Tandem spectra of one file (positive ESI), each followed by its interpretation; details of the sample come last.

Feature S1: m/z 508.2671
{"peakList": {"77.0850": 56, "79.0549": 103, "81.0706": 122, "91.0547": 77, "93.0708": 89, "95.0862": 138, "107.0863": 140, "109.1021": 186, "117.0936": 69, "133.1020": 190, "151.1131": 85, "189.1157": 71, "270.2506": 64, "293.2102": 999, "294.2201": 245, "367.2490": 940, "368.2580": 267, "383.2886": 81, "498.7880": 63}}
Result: Mass differences fit C2H8NO4P to 367.2490. By mass alone: 133.1020 C10H13+, 107.0863 C8H11+, 95.0862 C7H11+, 93.0708 C7H9+, 91.0547 C7H7+, 81.0706 C6H9+, 79.0549 C6H7+. Formula candidates: C28H39NNaO6+, score 0.18. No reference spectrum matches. Elutes at 4.1 min.

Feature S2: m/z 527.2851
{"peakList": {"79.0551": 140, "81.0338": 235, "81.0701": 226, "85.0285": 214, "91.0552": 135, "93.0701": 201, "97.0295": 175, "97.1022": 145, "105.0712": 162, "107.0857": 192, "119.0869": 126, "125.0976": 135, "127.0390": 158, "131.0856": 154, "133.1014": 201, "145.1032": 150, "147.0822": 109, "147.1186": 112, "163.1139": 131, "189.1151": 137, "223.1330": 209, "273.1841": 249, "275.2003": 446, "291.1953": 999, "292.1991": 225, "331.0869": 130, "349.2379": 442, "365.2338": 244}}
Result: Best ion formula, uncertain: C27H43O10+. Another ion of the same compound would help confirm this. Confidence 0.89. Elutes at 4.1 min.
Peaks: 79.0551: C6H7+; 81.0338: C5H5O+; 81.0701: C6H9+; 85.0285: C4H5O2+; 91.0552: C7H7+; 93.0701: C7H9+; 97.1022: C7H13+; 107.0857: C8H11+; 127.0390: C6H7O3+; 131.0856: C10H11+; 133.1014: C10H13+; 223.1330: C13H19O3+; 273.1841: C18H25O2+; 275.2003: C18H27O2+; 291.1953: C18H27O3+; 349.2379: C21H33O4+; 365.2338: C21H33O5+

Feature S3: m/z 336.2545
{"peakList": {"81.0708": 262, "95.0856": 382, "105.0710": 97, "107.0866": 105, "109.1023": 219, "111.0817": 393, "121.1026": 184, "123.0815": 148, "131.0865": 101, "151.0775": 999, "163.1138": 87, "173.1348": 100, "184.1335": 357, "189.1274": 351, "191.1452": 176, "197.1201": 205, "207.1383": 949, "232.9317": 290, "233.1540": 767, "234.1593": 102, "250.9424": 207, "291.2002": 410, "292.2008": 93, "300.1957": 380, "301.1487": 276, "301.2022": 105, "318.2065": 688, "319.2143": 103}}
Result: Ion formula C20H34NO3+; adduct and structure open. Elutes at 4.1 min.

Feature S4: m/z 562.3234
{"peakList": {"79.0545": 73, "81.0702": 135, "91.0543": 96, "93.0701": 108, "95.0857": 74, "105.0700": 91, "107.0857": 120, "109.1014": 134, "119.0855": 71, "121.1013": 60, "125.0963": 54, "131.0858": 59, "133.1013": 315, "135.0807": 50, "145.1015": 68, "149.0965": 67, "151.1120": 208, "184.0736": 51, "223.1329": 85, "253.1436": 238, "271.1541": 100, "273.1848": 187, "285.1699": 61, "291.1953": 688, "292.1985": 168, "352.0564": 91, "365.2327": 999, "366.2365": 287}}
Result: Best ion formula, uncertain: C27H48NO11+. Confidence 0.77. Elutes at 4.1 min.
Peaks: 79.0545: C6H7+; 81.0702: C6H9+; 91.0543: C7H7+; 93.0701: C7H9+; 95.0857: C7H11+; 105.0700: C8H9+; 107.0857: C8H11+; 109.1014: C8H13+; 119.0855: C9H11+; 121.1013: C9H13+; 125.0963: C8H13O+; 131.0858: C10H11+; 133.1013: C10H13+; 135.0807: C9H11O+; 145.1015: C11H13+; 149.0965: C10H13O+; 151.1120: C10H15O+; 223.1329: C13H19O3+; 253.1436: C14H21O4+; 271.1541: C14H23O5+; 273.1848: C18H25O2+; 285.1699: C15H25O5+; 291.1953: C18H27O3+; 365.2327: C21H33O5+

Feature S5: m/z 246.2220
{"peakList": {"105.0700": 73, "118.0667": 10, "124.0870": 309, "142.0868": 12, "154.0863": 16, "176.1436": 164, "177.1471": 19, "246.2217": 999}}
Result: Ion formula C17H28N+; adduct and structure open. Possibly formed in the source. Elutes at 4.2 min.

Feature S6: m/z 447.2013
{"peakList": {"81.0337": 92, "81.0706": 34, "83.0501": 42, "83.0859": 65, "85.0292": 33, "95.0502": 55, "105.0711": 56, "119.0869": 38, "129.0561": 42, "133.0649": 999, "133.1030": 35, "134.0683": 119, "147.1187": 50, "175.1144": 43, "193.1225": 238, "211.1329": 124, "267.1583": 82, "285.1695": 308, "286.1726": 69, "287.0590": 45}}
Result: Best ion formula, uncertain: C24H31O8+. Confidence 0.63. Elutes at 4.2 min.
Peaks: 81.0337: C5H5O+; 83.0501: C5H7O+; 83.0859: C6H11+; 95.0502: C6H7O+; 133.0649: C9H9O+; 193.1225: C12H17O2+; 211.1329: C12H19O3+; 267.1583: C15H23O4+; 285.1695: C15H25O5+

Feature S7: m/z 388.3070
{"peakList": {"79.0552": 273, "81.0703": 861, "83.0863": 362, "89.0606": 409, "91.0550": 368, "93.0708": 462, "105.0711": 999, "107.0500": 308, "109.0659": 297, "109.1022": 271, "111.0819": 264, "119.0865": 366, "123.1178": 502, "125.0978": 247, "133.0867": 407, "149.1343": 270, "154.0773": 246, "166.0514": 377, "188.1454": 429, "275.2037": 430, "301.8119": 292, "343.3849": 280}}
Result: Best ion formula, uncertain: C21H42NO5+. This scan alone may not settle the call. Confidence 0.79. Elutes at 4.2 min.
Peaks: 79.0552: C6H7+; 81.0703: C6H9+; 83.0863: C6H11+; 91.0550: C7H7+; 93.0708: C7H9+; 107.0500: C7H7O+; 109.0659: C7H9O+; 109.1022: C8H13+; 119.0865: C9H11+; 123.1178: C9H15+; 154.0773: C12H10+•

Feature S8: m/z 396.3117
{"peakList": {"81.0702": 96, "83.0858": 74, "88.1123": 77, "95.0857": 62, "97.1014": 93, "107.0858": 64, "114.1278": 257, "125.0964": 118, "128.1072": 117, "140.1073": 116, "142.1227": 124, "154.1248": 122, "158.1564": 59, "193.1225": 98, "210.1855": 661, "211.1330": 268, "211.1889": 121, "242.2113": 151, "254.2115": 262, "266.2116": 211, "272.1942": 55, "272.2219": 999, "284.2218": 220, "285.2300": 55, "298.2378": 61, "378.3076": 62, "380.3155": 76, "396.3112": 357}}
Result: Formula candidates: C23H42NO4+, score 0.87. If C23H42NO4+: main product ions: 298.2378 C17H32NO3+, 284.2218 C16H30NO3+, 272.2219 C15H30NO3+, 266.2116 C16H28NO2+, 254.2115 C15H28NO2+, 242.2113 C14H28NO2+, 211.1330 C12H19O3+, 210.1855 C13H24NO+, 193.1225 C12H17O2+, 142.1227 C8H16NO+, 140.1073 C8H14NO+, 128.1072 C7H14NO+, 125.0964 C8H13O+, 114.1278 C7H16N+, 107.0858 C8H11+, 97.1014 C7H13+, 95.0857 C7H11+, 88.1123 C5H14N+, 83.0858 C6H11+, 81.0702 C6H9+. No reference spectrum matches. Elutes at 4.2 min.

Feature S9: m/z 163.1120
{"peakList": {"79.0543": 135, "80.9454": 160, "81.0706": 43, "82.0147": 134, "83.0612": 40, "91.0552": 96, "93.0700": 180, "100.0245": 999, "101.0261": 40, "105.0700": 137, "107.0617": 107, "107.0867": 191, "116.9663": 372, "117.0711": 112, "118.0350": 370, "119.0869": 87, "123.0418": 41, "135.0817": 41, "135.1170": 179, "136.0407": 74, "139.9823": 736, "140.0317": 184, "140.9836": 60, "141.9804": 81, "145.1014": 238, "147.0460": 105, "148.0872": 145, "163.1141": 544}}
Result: Mass differences fit H2O to 145.1014, CO to 135.1170, C2H6O to 117.0711. By mass alone: 145.1014 C11H13+, 135.1170 C10H15+, 105.0700 C8H9+, 93.0700 C7H9+, 79.0543 C6H7+. No confident formula. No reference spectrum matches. Elutes at 4.2 min.

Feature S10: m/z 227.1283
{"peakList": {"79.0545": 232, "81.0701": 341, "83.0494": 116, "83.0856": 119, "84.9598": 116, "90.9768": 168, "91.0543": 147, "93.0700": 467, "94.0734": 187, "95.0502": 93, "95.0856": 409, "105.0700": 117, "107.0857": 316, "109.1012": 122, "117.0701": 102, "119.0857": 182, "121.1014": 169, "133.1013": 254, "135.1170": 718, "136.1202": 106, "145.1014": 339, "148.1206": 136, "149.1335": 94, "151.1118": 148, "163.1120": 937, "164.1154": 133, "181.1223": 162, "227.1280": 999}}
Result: C12H19O4+; most likely C12H18O4 as [M+H]+. No structure assigned. Confidence 0.88. Elutes at 4.3 min.
Peaks: 79.0545: C6H7+; 81.0701: C6H9+; 83.0494: C5H7O+; 83.0856: C6H11+; 91.0543: C7H7+; 93.0700: C7H9+; 95.0502: C6H7O+; 95.0856: C7H11+; 105.0700: C8H9+; 107.0857: C8H11+; 109.1012: C8H13+; 117.0701: C9H9+; 119.0857: C9H11+; 121.1014: C9H13+; 133.1013: C10H13+; 135.1170: C10H15+; 145.1014: C11H13+; 149.1335: C11H17+; 151.1118: C10H15O+; 163.1120: C11H15O+; 181.1223: C11H17O2+; 227.1280: precursor

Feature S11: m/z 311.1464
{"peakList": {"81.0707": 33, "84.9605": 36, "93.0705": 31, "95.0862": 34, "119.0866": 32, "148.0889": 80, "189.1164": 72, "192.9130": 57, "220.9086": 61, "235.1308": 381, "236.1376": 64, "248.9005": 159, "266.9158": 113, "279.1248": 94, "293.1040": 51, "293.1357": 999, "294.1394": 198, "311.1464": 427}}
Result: C14H24NaO6+; most likely C14H24O6 as [M+Na]+. No structure assigned. Confidence 0.80. Elutes at 4.3 min.
Peaks: 235.1308: C12H20NaO3+; 293.1357: C14H22NaO5+; 311.1464: precursor

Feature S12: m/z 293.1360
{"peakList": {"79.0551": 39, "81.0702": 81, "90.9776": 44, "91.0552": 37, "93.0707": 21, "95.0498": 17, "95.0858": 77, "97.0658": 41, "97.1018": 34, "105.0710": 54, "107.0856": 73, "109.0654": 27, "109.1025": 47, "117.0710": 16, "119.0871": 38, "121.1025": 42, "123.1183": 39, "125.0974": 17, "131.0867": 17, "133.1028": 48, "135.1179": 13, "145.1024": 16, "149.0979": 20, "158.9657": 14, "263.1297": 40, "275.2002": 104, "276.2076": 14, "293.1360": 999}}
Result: Best ion formula, uncertain: C14H22NaO5+. This scan alone may not settle the call. Confidence 0.71. Elutes at 4.3 min.
Peaks: 79.0551: C6H7+; 81.0702: C6H9+; 91.0552: C7H7+; 93.0707: C7H9+; 95.0498: C6H7O+; 95.0858: C7H11+; 97.0658: C6H9O+; 97.1018: C7H13+; 105.0710: C8H9+; 107.0856: C8H11+; 109.0654: C7H9O+; 117.0710: C9H9+; 135.1179: C10H15+; 293.1360: precursor

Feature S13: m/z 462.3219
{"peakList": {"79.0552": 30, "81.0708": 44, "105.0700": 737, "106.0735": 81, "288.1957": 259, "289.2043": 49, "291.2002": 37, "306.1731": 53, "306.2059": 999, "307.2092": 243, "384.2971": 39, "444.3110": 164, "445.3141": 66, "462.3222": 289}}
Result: Best ion formula, uncertain: C27H44NO5+. This scan alone may not settle the call. Confidence 0.69. Elutes at 4.3 min.
Peaks: 81.0708: C6H9+; 105.0700: C8H9+; 288.1957: C18H26NO2+; 306.2059: C18H28NO3+; 444.3110: C27H42NO4+; 462.3222: precursor

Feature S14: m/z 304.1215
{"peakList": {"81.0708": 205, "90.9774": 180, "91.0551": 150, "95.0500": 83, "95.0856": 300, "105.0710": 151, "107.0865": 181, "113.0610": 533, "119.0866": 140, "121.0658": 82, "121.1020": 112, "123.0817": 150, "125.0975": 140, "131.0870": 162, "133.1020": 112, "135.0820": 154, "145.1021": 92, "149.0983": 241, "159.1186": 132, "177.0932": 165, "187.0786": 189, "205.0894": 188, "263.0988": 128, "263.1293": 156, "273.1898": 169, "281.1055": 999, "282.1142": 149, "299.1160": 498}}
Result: By mass alone: 145.1021 C11H13+, 133.1020 C10H13+, 121.1020 C9H13+, 95.0856 C7H11+, 95.0500 C6H7O+, 91.0551 C7H7+. Commonly read as 91.0551 (benzyl or tropylium), though other structures fit. No confident formula. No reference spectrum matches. Elutes at 4.3 min.

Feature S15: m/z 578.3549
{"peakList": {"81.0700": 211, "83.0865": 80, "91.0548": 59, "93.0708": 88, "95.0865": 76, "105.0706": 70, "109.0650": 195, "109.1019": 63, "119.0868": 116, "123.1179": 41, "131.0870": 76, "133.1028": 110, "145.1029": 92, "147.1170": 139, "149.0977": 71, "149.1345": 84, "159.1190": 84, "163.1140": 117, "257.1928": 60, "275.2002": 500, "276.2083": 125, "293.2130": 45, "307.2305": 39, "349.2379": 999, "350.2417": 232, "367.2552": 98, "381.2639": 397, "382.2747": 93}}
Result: C28H52NO11+; most likely C28H48O11 as [M+NH4]+. No structure assigned. Elutes at 4.4 min.

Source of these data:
Species: Zea mays
Mass spectrometer: Q-Exactive
Study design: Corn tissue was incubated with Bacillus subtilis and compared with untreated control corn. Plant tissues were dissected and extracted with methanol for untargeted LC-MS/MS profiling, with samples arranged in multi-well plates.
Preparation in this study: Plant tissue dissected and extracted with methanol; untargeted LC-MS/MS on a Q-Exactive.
Sample: material: corn plant tissue; extract: methanol; treatment: untreated control
Project: Corn-Bacillus Interaction V
Keywords: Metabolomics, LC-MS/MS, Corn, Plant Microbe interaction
